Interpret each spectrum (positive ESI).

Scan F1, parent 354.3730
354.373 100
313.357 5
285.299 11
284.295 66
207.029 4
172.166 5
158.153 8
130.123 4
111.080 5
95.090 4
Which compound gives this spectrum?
Likely formula C23H47NO ([M+H]+, ion C23H48NO+). (p = 0.84). Retention 655 s.
Annotated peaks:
- m/z 111.080 C7H11O+
- m/z 130.123 C7H16NO+
- m/z 158.153 C9H20NO+
- m/z 284.295 C18H38NO+ (C5H10 lost)
- m/z 354.373 precursor

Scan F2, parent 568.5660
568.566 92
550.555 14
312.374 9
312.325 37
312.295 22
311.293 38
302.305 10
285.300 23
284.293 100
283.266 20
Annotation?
A weak lead: Cer 36:0;O2, C36H73NO3, [M+H]+. (p = 0.55). Retention 658 s.
Annotated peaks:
- m/z 283.266 C18H35O2+
- m/z 284.293 C18H38NO+
- m/z 302.305 C18H40NO2+
- m/z 311.293 C20H39O2+
- m/z 312.325 C20H42NO+
- m/z 550.555 C36H72NO2+ (H2O lost)
- m/z 568.566 precursor

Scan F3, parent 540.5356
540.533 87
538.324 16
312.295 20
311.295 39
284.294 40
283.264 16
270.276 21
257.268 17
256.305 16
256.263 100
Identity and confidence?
Tentative composition C34H70NO3+. Much of the strong signal is not assigned to this ion. Retention 659 s.

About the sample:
Sample origin: Homo sapiens
Mass spectrometer: maXis
Study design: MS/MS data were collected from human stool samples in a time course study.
Material: stool
Method: maXis instrument, MS/MS
Project: Human Stool Study from Human Stool
Tags: Human, Time Course, Stool
MassIVE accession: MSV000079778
